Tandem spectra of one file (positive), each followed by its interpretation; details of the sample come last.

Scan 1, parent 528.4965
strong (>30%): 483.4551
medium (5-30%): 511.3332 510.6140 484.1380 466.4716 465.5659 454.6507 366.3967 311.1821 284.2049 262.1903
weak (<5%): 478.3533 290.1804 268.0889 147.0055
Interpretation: The ion is C32H66NO4+. This scan alone may not settle the call. Much of the strong signal is not assigned to this ion. Retention 2620 s.

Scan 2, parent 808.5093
strong (>30%): 623.5996 590.3954 [C34H57NO5P+] 589.3354 588.3949 [C35H57O5P+•] 371.1484 [C21H23O6+] 370.1584 [C28H20N+]
medium (5-30%): 710.6234 372.1991 313.2605 241.1562 [C10H26O4P+] 184.1001
weak (<5%): 667.8292 591.0930 570.2029 242.0694
Interpretation: C44H75NO10P+; most likely C44H74NO10P as [M+H]+. No structure assigned. Likely class: Glycerophospholipids. This scan alone may not settle the call. Retention 2635 s.

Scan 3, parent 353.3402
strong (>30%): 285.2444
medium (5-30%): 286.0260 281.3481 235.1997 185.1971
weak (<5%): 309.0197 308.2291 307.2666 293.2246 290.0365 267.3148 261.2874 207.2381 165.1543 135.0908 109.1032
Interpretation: The ion is C23H45O2+. This scan alone may not settle the call. Retention 2556 s.

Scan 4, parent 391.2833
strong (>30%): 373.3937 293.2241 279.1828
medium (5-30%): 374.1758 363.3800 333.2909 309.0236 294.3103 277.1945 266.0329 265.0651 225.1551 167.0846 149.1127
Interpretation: Best ion formula, uncertain: C24H39O4+. This scan alone may not settle the call. Retention 2573 s.

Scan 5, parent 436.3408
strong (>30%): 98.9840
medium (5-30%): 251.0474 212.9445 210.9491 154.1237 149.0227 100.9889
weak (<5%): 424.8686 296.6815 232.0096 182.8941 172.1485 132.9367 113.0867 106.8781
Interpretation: Best ion formula, uncertain: C26H46NO4+. Much of the strong signal is not assigned to this ion. Retention 2542 s.

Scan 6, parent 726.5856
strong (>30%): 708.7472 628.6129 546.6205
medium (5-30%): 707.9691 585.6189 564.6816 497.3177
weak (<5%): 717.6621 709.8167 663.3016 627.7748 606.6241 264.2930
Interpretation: The ion is C42H80NO8+. This scan alone may not settle the call. Much of the strong signal is not assigned to this ion. Retention 2585 s.

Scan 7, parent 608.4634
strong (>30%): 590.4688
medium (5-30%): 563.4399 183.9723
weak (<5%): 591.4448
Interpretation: Best ion formula, uncertain: C32H67NO7P+. This scan alone may not settle the call. Much of the strong signal is not assigned to this ion. Retention 2591 s.

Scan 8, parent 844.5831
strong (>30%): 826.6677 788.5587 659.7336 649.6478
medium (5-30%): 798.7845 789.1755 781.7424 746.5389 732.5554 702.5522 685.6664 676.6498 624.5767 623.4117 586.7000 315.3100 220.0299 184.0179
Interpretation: Tentatively the lipid PE 44:8 (C49H82NO8P, [M+H]+). Retention 2623 s.

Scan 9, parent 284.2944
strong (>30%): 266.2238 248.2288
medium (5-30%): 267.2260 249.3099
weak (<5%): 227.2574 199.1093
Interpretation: Best ion formula, uncertain: C18H38NO+. This scan alone may not settle the call. Much of the strong signal is not assigned to this ion. Retention 2587 s.

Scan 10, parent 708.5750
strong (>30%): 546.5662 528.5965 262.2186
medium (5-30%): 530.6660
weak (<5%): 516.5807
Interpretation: Best ion formula, uncertain: C42H78NO7+. This scan alone may not settle the call. Much of the strong signal is not assigned to this ion. Retention 2583 s.

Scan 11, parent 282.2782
strong (>30%): 282.2786 [C18H36NO+ (precursor)] 265.2521 [C18H33O+ (NH3 lost)] 247.2415 [C18H31+ (H2O + NH3 lost)]
medium (5-30%): 163.1478 149.1322 [C11H17+] 142.1223 [C8H16NO+] 135.1166 [C10H15+] 128.1067 [C7H14NO+] 125.0958 [C8H13O+] 123.1166 [C9H15+] 121.1010 [C9H13+] 114.0911 [C6H12NO+] 111.1167 [C8H15+] 111.0803 [C7H11O+] 109.1010 [C8H13+] 100.0756 [C5H10NO+] 97.1010 [C7H13+] 95.0854 [C7H11+]
Interpretation: Tentatively the lipid FA 18:1 amide (C18H35NO, [M+H]+). Retention 2547 s.

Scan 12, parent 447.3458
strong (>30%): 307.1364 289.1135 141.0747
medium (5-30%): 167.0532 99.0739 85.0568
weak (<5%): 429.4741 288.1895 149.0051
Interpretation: Best ion formula, uncertain: C28H47O4+. This scan alone may not settle the call. Much of the strong signal is not assigned to this ion. Retention 2572 s.

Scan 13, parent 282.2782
strong (>30%): 282.2790 [C18H36NO+ (precursor)] 265.2523 [C18H33O+ (NH3 lost)] 247.2419 [C18H31+ (H2O + NH3 lost)]
medium (5-30%): 177.1637 163.1479 149.1324 [C11H17+] 142.1225 [C8H16NO+] 135.1167 [C10H15+] 128.1069 [C7H14NO+] 125.0960 [C8H13O+] 121.1012 [C9H13+] 114.0913 [C6H12NO+] 111.1168 [C8H15+] 111.0804 [C7H11O+] 109.1012 [C8H13+] 100.0757 [C5H10NO+] 97.1012 [C7H13+] 95.0855 [C7H11+]
Interpretation: Tentatively the lipid FA 18:1 amide (C18H35NO, [M+H]+). Retention 2611 s.

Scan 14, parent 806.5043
strong (>30%): 588.4004 370.1883 [C22H25N3NaO+]
medium (5-30%): 241.1134
Interpretation: C48H69N3NaO6+; most likely C48H69N3O6 as [M+Na]+. No structure assigned. Likely class: Benzene and substituted derivatives. This scan alone may not settle the call. Retention 2638 s.
Possible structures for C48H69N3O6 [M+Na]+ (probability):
  Irganox 3114, CC(C)(C)c1cc(Cn2c(=O)n(Cc3cc(C(C)(C)C)c(O)c(C(C)(C)C)c3)c(=O)n(Cc3cc(C(C)(C)C)c(O)c(C(C)(C)C)c3)c2=O)cc(C(C)(C)C)c1O (30%)
  other (70%)

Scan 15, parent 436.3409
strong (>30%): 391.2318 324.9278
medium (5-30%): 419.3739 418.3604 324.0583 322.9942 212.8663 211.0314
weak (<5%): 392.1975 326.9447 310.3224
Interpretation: Best ion formula, uncertain: C26H46NO4+. Much of the strong signal is not assigned to this ion. Retention 2605 s.

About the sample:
Source: Mus musculus
Instrument: LTQ Orbitrap Velos
Preparation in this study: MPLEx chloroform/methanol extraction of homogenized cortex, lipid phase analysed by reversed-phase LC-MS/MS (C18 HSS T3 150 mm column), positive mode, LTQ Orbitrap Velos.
Sample: treatment: mock (PBS); time: 1 days; method: LC-MS/MS lipidomics, positive mode, C18 150 mm; strain: C57BL/6J; material: brain cortex; extract: MPLEx chloroform/methanol, lipid phase
Project: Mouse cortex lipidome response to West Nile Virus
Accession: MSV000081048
